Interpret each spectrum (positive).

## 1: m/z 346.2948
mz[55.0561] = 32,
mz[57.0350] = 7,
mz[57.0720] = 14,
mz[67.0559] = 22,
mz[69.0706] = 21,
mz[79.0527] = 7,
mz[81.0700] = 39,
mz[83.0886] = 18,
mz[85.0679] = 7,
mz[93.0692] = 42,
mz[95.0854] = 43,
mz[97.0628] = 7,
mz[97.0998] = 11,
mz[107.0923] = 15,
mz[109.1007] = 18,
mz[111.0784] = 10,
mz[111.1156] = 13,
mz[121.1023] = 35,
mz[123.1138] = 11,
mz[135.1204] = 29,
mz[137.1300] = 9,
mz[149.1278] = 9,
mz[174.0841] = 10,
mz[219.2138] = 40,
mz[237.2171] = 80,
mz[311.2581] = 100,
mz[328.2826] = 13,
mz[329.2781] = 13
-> C19H40NO4+; most likely C19H36O4 as [M+NH4]+. No structure assigned. Class: Glycerolipids. It comes off at 8.2 min.
Peak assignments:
- m/z 328.2826 C19H38NO3+
- m/z 311.2581 C19H35O3+
- m/z 121.1023 C9H13+
- m/z 111.1156 C8H15+
- m/z 109.1007 C8H13+
- m/z 97.0998 C7H13+
- m/z 95.0854 C7H11+
- m/z 93.0692 C7H9+
- m/z 81.0700 C6H9+
- m/z 79.0527 C6H7+
- m/z 69.0706 C5H9+
- m/z 57.0350 C3H5O+

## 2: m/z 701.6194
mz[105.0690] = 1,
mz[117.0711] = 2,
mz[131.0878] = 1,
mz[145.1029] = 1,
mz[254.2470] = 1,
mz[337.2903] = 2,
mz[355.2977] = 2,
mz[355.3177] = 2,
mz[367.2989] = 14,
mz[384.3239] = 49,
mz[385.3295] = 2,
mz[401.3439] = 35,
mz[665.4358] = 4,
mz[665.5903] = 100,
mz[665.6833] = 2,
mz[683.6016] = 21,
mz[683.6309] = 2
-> Tentative composition C44H81N2O4+. It comes off at 8.2 min.

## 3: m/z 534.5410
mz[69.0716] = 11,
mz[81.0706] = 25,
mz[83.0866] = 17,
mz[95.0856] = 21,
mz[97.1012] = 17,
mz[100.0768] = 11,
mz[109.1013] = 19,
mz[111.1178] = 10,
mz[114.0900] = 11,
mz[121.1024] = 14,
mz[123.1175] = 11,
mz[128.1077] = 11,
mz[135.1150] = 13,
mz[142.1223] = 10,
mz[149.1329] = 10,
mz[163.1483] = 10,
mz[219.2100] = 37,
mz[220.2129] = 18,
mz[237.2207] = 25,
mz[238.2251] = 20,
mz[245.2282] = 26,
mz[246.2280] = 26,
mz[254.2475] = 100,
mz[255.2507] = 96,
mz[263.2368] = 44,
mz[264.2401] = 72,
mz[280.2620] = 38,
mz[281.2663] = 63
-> By mass alone: 149.1329 C11H17+, 123.1175 C9H15+, 121.1024 C9H13+, 111.1178 C8H15+, 109.1013 C8H13+, 100.0768 C5H10NO+, 97.1012 C7H13+, 95.0856 C7H11+, 83.0866 C6H11+, 81.0706 C6H9+. It comes off at 8.3 min.

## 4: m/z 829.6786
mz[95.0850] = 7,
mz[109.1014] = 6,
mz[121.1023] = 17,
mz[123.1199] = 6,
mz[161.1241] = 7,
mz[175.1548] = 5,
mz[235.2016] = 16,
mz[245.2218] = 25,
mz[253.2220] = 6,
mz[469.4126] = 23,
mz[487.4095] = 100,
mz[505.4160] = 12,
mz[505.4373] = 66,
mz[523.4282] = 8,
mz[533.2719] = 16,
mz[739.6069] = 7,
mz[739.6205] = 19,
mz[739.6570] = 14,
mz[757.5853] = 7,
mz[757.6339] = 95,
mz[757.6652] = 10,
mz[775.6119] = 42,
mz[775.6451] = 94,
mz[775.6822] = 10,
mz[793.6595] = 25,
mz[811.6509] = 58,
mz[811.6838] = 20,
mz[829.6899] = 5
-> Precursor loses 2 H2O to 793.6595, 3 H2O to 775.6451. By mass alone: 121.1023 C9H13+, 109.1014 C8H13+. It comes off at 8.3 min.

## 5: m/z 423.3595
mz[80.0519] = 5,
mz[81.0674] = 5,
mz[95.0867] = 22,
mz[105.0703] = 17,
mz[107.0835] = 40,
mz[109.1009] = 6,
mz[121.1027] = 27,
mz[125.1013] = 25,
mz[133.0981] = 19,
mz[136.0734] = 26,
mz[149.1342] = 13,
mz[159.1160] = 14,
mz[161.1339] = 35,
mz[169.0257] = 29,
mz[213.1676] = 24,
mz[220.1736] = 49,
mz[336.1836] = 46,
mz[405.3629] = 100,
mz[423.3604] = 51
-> By mass alone: 121.1027 C9H13+, 105.0703 C8H9+, 95.0867 C7H11+. It comes off at 8.3 min.

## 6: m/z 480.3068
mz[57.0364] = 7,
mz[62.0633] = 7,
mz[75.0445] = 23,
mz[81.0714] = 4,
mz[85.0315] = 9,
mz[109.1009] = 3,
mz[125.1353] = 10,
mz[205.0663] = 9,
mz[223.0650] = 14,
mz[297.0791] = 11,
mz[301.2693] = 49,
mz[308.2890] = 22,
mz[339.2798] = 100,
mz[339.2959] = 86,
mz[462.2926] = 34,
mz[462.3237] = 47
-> Tentative composition C23H47NO7P+. It comes off at 8.3 min.

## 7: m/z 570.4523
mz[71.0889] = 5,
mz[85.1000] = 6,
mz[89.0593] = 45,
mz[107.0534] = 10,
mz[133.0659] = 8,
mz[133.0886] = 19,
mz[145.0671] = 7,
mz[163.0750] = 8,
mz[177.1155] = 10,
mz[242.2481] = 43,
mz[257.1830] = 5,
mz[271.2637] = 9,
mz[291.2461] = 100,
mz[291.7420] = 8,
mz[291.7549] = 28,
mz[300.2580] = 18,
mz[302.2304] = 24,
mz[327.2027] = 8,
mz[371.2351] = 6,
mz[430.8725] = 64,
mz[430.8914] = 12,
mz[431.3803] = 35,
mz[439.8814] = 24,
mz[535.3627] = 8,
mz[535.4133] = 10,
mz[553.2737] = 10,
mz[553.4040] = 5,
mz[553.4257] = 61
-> Precursor loses NH3 to 553.4257, H2O + NH3 to 535.4133. By mass alone: 89.0593 C4H9O2+, 85.1000 C6H13+. It comes off at 8.3 min.

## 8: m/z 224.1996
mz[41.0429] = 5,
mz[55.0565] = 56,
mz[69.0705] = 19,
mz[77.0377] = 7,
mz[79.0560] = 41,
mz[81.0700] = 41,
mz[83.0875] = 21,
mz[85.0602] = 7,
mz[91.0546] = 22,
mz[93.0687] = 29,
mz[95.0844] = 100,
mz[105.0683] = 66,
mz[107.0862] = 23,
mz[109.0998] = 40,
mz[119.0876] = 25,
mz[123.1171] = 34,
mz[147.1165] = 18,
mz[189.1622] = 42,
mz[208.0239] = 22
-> Tentative composition C14H26NO+. It comes off at 8.4 min.
Peak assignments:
- m/z 189.1622 C14H21+
- m/z 147.1165 C11H15+
- m/z 123.1171 C9H15+
- m/z 109.0998 C8H13+
- m/z 107.0862 C8H11+
- m/z 95.0844 C7H11+
- m/z 93.0687 C7H9+
- m/z 91.0546 C7H7+
- m/z 81.0700 C6H9+
- m/z 77.0377 C6H5+
- m/z 69.0705 C5H9+

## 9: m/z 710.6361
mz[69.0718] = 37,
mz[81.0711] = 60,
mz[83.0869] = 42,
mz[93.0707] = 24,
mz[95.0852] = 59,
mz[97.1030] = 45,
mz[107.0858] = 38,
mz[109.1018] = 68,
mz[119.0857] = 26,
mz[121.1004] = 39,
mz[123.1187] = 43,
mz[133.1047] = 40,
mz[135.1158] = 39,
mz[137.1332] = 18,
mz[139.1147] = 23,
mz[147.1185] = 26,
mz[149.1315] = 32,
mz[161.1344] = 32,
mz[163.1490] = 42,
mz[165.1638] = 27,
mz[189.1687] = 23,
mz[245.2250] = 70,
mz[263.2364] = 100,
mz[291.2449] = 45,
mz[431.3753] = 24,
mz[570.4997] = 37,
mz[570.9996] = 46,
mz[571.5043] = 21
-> By mass alone: 163.1490 C12H19+, 137.1332 C10H17+, 119.0857 C9H11+, 109.1018 C8H13+, 107.0858 C8H11+, 93.0707 C7H9+, 83.0869 C6H11+, 81.0711 C6H9+. It comes off at 8.4 min.

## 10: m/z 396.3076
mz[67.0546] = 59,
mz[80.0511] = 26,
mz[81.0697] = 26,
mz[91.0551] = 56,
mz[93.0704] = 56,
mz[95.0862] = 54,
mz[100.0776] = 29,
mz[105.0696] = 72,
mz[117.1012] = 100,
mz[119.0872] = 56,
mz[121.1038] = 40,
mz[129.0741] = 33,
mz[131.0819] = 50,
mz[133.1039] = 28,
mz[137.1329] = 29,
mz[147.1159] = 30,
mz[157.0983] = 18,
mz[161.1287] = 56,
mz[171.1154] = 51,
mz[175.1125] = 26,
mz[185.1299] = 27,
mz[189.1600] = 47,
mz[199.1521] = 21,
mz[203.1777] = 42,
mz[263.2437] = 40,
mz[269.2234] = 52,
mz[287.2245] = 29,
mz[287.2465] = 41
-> By mass alone: 137.1329 C10H17+, 117.1012 C5H13N2O+, 95.0862 C7H11+, 93.0704 C7H9+, 91.0551 C7H7+, 80.0511 C5H6N+, 67.0546 C5H7+. It comes off at 8.4 min.

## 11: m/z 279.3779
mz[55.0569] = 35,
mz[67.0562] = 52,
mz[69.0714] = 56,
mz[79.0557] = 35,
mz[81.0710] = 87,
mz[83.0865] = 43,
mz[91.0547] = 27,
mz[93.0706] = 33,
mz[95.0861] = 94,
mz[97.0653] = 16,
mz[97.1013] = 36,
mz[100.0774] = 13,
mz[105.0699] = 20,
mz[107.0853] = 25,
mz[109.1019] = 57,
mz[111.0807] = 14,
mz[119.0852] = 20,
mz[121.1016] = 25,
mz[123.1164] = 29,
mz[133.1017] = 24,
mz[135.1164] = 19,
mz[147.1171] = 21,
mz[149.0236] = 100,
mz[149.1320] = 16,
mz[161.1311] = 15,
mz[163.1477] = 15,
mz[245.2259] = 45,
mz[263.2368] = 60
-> By mass alone: 79.0557 C6H7+, 69.0714 C5H9+. It comes off at 8.4 min.

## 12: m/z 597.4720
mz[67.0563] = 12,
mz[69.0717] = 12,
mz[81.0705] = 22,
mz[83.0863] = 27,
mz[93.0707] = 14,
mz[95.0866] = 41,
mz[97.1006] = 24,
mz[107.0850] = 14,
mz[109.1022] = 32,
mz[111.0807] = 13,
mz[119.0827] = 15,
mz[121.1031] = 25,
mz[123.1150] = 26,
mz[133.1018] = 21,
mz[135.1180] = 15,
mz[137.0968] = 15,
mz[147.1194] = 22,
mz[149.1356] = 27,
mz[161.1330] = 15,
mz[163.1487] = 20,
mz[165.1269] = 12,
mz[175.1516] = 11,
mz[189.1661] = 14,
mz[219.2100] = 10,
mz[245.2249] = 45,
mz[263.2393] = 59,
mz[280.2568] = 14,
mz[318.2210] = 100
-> By mass alone: 163.1487 C12H19+, 161.1330 C12H17+, 135.1180 C10H15+, 133.1018 C10H13+, 109.1022 C8H13+, 97.1006 C7H13+, 95.0866 C7H11+, 93.0707 C7H9+, 83.0863 C6H11+, 81.0705 C6H9+. It comes off at 8.4 min.

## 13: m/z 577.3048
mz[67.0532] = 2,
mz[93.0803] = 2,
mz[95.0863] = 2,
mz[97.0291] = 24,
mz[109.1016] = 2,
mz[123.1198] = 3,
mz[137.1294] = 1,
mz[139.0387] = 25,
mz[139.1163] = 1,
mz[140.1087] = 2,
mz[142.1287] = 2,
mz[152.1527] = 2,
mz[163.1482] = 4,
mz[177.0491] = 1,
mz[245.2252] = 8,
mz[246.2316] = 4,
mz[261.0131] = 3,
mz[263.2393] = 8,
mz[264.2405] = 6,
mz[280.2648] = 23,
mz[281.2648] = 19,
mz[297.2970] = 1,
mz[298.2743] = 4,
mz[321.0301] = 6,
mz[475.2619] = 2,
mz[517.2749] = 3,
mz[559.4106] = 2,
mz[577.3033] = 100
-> By mass alone: 140.1087 C8H14NO+, 109.1016 C8H13+, 95.0863 C7H11+. It comes off at 8.4 min.

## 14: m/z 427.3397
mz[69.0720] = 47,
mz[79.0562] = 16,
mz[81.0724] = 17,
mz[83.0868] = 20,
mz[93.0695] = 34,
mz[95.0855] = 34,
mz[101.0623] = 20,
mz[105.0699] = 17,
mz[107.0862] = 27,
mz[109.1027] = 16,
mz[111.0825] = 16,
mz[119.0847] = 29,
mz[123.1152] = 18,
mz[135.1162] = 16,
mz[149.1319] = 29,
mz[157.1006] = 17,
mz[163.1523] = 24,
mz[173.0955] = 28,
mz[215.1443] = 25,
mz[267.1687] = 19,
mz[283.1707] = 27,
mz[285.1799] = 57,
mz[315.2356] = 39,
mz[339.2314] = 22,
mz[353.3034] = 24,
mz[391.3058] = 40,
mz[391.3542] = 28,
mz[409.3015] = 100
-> By mass alone: 109.1027 C8H13+, 107.0862 C8H11+, 83.0868 C6H11+. It comes off at 8.5 min.

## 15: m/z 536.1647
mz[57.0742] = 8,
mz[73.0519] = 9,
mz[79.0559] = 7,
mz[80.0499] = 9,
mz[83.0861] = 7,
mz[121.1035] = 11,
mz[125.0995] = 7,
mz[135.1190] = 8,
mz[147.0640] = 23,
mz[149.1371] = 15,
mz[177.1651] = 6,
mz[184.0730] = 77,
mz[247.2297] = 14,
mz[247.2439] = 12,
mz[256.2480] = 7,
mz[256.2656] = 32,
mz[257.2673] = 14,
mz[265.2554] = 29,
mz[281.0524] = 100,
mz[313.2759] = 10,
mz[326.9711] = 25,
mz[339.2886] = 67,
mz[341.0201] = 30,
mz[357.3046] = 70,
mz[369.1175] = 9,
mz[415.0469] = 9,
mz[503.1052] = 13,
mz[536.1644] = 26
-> By mass alone: 83.0861 C6H11+, 80.0499 C5H6N+. It comes off at 8.5 min.

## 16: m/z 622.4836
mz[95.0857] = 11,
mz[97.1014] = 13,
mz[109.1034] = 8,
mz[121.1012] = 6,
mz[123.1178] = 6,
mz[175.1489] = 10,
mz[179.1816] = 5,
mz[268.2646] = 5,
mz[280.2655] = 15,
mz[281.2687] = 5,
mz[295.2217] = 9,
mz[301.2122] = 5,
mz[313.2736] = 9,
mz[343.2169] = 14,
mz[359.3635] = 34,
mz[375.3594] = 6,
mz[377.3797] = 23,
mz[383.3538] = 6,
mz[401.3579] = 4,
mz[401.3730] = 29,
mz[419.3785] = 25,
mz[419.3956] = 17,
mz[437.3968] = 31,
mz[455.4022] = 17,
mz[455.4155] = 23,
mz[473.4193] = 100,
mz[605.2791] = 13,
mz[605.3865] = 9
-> By mass alone: 123.1178 C9H15+, 97.1014 C7H13+, 95.0857 C7H11+. It comes off at 8.5 min.

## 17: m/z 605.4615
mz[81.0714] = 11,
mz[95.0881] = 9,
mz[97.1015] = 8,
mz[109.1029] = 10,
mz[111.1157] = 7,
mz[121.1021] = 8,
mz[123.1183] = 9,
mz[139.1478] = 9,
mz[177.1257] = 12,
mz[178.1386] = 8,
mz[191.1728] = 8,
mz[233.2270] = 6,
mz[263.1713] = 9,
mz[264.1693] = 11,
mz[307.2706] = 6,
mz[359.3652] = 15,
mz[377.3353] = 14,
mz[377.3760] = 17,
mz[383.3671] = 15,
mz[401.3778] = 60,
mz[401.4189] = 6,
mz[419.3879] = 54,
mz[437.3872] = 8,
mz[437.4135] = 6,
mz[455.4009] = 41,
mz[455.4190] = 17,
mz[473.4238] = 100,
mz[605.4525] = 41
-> Precursor loses C5H8O4 to 473.4238. By mass alone: 139.1478 C10H19+, 123.1183 C9H15+, 121.1021 C9H13+, 111.1157 C8H15+, 97.1015 C7H13+, 81.0714 C6H9+. It comes off at 8.5 min.

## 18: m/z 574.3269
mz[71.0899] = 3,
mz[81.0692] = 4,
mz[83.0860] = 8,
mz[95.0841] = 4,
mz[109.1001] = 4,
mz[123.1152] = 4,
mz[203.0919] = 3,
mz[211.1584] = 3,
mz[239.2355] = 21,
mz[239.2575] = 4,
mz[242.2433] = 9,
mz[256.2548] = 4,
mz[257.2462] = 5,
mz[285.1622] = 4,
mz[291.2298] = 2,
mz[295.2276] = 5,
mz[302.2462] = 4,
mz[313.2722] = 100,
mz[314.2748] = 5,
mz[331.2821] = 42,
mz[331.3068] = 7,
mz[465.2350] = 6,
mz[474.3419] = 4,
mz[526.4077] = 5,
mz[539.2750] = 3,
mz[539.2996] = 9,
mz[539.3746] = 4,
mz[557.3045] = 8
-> C25H52NO11S+; most likely C25H48O11S as [M+NH4]+. No structure assigned. Class: Glycerolipids. It comes off at 8.6 min.
Peak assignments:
- m/z 557.3045 C25H49O11S+
- m/z 331.2821 C19H39O4+
- m/z 313.2722 C19H37O3+
- m/z 302.2462 C20H32NO+
- m/z 295.2276 C18H31O3+
- m/z 285.1622 C22H21+
- m/z 257.2462 C16H33O2+
- m/z 239.2355 C16H31O+
- m/z 83.0860 C6H11+

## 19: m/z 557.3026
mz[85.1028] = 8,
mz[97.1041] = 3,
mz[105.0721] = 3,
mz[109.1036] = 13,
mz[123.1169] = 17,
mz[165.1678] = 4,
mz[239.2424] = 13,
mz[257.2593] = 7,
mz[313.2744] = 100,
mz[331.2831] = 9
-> A weak lead: SQMG 16:0, C25H48O11S, [M+H]+. It comes off at 8.6 min.
Peak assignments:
- m/z 331.2831 C19H39O4+
- m/z 313.2744 C19H37O3+
- m/z 123.1169 C9H15+
- m/z 85.1028 C6H13+

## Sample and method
Source given for the study: unidentified soil organisms
Acquired on: TripleTOF 5600
Sample: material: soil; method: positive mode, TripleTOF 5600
Dataset: Nitrogen deposition soil samples
